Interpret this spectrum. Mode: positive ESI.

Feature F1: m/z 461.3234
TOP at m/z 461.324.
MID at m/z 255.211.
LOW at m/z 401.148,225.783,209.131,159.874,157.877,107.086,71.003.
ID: Best ion formula, uncertain: C26H46NaO5+. Observed at 256 s.

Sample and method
Organism or sample type: Rattus
Acquired on: Q Exactive
Preparation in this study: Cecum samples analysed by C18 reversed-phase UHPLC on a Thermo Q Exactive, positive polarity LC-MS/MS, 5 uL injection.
Material: cecum
Method: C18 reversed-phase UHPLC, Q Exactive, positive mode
Study: SEED - Rat Cecum
Keywords: SEED, CMI, rat, cecum
MassIVE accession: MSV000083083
